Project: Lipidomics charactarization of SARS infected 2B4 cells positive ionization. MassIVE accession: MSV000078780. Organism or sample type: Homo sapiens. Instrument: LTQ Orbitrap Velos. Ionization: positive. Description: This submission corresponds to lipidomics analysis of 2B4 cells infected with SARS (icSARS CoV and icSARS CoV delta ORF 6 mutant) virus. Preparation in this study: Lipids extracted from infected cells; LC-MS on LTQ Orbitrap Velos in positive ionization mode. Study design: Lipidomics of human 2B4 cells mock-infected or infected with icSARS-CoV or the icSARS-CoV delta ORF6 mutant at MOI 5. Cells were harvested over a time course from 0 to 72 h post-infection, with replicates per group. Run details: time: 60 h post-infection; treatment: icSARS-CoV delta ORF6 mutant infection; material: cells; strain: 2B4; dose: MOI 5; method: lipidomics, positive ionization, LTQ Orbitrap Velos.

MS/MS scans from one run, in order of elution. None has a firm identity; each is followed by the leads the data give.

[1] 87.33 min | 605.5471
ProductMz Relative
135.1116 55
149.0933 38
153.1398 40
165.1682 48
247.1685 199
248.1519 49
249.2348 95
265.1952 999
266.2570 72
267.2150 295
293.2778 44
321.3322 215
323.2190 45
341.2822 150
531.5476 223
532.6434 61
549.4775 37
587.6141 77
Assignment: Tentative composition C39H73O4+.

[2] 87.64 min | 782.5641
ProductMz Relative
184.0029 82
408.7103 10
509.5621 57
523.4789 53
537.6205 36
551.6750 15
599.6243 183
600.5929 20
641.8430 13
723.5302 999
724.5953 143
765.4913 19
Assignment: A weak lead: PC 34:1, C42H82NO8P, [M+Na]+. This scan alone may not settle the call. Confidence 0.51.
Assigned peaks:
- 509.5621 C35H73O+
- 723.5302 C42H76O7P+ loss of H6NNaO

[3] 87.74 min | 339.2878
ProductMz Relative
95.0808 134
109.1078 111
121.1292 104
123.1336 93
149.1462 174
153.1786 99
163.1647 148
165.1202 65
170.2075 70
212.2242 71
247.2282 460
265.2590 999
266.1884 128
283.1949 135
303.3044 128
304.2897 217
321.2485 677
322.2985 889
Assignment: The ion is C21H39O3+. This scan alone may not settle the call. Some main peaks are unassigned, so the spectrum may be mixed.

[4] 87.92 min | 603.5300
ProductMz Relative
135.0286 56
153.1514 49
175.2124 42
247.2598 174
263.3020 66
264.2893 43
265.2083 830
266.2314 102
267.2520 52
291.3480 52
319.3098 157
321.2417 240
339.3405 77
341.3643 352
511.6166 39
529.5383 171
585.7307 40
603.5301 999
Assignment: Tentative composition C39H71O4+. This scan alone may not settle the call.

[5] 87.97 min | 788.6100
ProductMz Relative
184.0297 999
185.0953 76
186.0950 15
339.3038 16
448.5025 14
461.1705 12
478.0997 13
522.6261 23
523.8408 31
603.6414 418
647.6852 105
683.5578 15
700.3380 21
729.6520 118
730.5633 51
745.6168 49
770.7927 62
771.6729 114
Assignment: Tentative composition C44H87NO8P+. This scan alone may not settle the call. Confidence 0.72.
Assigned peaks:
- 185.0953 C13H13O+
- 603.6414 C42H83O+ loss of C2H4NO7P

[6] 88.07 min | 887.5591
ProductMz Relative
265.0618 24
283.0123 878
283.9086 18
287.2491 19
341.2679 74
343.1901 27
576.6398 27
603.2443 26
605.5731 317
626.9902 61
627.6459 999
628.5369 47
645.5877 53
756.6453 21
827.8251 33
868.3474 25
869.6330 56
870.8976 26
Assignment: Tentative composition C45H85NaO13P+. Confidence 0.58.
Assigned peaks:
- 341.2679 C20H37O4+

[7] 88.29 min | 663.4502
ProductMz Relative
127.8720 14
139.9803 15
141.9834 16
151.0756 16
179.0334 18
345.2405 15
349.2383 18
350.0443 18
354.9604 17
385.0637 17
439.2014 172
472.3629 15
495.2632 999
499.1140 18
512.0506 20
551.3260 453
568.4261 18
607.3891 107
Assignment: [M+H]+ of C42H63O4P; probably Tris(2,4-di-tert-butylphenyl)phosphate, CC(C)(C)c1ccc(OP(=O)(Oc2ccc(C(C)(C)C)cc2C(C)(C)C)Oc2ccc(C(C)(C)C)cc2C(C)(C)C)c(C(C)(C)C)c1 or a near isomer. Confidence 0.75.
Ranked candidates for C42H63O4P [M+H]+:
- Tris(2,4-di-tert-butylphenyl)phosphate, CC(C)(C)c1ccc(OP(=O)(Oc2ccc(C(C)(C)C)cc2C(C)(C)C)Oc2ccc(C(C)(C)C)cc2C(C)(C)C)c(C(C)(C)C)c1 43%
- tris(3,5-ditert-butylphenyl) phosphate, CC(C)(C)c1cc(OP(=O)(Oc2cc(C(C)(C)C)cc(C(C)(C)C)c2)Oc2cc(C(C)(C)C)cc(C(C)(C)C)c2)cc(C(C)(C)C)c1 4%
- not listed 53%
Assigned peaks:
- 439.2014 C26H32O4P+
- 495.2632 C30H40O4P+ loss of C12H24
- 551.3260 C34H48O4P+ loss of C8H16
- 607.3891 C38H56O4P+ loss of C4H8

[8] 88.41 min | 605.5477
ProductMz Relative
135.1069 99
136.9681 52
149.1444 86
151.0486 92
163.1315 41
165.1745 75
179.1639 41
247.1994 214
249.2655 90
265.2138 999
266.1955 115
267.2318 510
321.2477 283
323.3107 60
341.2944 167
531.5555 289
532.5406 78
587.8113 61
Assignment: Tentative composition C39H73O4+.

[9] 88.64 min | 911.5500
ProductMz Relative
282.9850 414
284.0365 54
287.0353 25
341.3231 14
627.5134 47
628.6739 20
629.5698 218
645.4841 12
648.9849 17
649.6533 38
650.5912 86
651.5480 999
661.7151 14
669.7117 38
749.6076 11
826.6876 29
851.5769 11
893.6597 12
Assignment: A weak lead: PI 40:7, C49H81O13P, [M+H]+. What was isolated is the M+2 isotope of that ion. Confidence 0.57.

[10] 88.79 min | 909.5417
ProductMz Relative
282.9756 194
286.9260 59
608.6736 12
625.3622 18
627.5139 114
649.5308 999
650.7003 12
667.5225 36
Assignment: A weak lead: PI 38:4, C47H83O13P, [M+Na]+. Confidence 0.63.
Assigned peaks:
- 627.5139 C35H72NaO7+

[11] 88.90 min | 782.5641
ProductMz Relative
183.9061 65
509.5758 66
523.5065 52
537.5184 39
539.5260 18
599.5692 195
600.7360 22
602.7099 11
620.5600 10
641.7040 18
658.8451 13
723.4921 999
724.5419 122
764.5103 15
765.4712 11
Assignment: A weak lead: PC 34:1, C42H82NO8P, [M+Na]+. Confidence 0.59.
Assigned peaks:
- 523.5065 C34H67O3+
- 599.5692 C39H76NaO2+ loss of C3H6NO6P
- 723.4921 C39H73NaO8P+ loss of C3H9N

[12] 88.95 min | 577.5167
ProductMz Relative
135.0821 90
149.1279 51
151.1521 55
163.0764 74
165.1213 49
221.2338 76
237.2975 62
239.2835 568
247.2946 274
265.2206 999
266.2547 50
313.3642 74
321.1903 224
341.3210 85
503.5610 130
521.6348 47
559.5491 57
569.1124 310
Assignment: Tentative composition C37H69O4+. Some main peaks are unassigned, so the spectrum may be mixed.

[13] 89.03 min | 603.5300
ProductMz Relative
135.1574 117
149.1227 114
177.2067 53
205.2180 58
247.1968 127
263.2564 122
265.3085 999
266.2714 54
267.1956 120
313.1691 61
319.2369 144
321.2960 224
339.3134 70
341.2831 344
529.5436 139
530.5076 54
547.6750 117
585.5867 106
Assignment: Tentative composition C39H71O4+. This scan alone may not settle the call. Some main peaks are unassigned, so the spectrum may be mixed.

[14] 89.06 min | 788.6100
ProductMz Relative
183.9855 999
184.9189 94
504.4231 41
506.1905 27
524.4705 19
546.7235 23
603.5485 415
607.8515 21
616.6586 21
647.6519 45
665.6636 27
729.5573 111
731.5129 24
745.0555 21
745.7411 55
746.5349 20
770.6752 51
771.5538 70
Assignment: Tentative composition C44H87NO8P+. This scan alone may not settle the call. Some main peaks are unassigned, so the spectrum may be mixed.

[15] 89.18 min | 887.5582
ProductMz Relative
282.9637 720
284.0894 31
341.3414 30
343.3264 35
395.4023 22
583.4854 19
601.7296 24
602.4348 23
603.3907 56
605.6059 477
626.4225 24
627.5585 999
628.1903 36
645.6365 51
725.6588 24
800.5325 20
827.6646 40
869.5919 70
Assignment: A weak lead: PI 36:1, C45H85O13P, [M+Na]+. This scan alone may not settle the call. Confidence 0.69.

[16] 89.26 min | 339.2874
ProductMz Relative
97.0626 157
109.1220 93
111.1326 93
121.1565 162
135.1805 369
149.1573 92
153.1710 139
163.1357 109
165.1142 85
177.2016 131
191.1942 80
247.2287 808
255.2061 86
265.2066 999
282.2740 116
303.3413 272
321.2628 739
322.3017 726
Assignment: The ion is C21H39O3+. This scan alone may not settle the call. Some main peaks are unassigned, so the spectrum may be mixed.

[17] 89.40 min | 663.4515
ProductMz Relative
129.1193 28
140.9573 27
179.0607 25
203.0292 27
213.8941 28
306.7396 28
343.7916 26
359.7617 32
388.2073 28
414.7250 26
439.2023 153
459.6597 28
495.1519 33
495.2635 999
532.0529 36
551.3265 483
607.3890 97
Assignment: [M+H]+ of C42H63O4P; probably Tris(2,4-di-tert-butylphenyl)phosphate, CC(C)(C)c1ccc(OP(=O)(Oc2ccc(C(C)(C)C)cc2C(C)(C)C)Oc2ccc(C(C)(C)C)cc2C(C)(C)C)c(C(C)(C)C)c1 or a near isomer. Likely class: Organic phosphoric acids and derivatives. Confidence 0.74.
Ranked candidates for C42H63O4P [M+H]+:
- Tris(2,4-di-tert-butylphenyl)phosphate, CC(C)(C)c1ccc(OP(=O)(Oc2ccc(C(C)(C)C)cc2C(C)(C)C)Oc2ccc(C(C)(C)C)cc2C(C)(C)C)c(C(C)(C)C)c1 43%
- tris(3,5-ditert-butylphenyl) phosphate, CC(C)(C)c1cc(OP(=O)(Oc2cc(C(C)(C)C)cc(C(C)(C)C)c2)Oc2cc(C(C)(C)C)cc(C(C)(C)C)c2)cc(C(C)(C)C)c1 4%
- not listed 53%
Assigned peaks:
- 439.2023 C26H32O4P+
- 495.2635 C30H40O4P+ loss of C12H24
- 551.3265 C34H48O4P+ loss of C8H16
- 607.3890 C38H56O4P+ loss of C4H8

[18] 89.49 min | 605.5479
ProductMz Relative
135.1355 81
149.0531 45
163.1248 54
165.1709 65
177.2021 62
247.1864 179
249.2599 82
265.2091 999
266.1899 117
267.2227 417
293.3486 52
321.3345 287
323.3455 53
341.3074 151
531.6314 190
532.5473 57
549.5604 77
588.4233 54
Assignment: Tentative composition C39H73O4+.

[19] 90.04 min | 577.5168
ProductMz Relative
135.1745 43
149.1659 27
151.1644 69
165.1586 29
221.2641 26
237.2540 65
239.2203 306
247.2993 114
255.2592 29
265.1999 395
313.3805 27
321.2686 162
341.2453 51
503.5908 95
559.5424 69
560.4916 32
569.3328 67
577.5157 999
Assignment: The ion is C37H69O4+. This scan alone may not settle the call.

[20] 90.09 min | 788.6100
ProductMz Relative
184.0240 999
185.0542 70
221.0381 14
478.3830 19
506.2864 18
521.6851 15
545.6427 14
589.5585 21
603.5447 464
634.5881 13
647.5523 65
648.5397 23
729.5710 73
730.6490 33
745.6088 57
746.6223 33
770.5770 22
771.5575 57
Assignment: A weak lead: PC 36:1, C44H86NO8P, [M+H]+. This scan alone may not settle the call. Confidence 0.58.
Assigned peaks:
- 184.0240 C7H6NO5+
- 603.5447 C36H76O4P+ loss of C8H11NO4
- 647.5523 C41H76O3P+ loss of C3H11NO5
- 745.6088 C43H86O7P+ loss of HNCO

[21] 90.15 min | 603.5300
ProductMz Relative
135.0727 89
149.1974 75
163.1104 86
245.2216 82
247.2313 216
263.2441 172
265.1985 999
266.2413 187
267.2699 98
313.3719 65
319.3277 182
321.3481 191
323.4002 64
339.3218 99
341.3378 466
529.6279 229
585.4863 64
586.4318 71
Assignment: The ion is C39H71O4+. This scan alone may not settle the call. Some main peaks are unassigned, so the spectrum may be mixed.
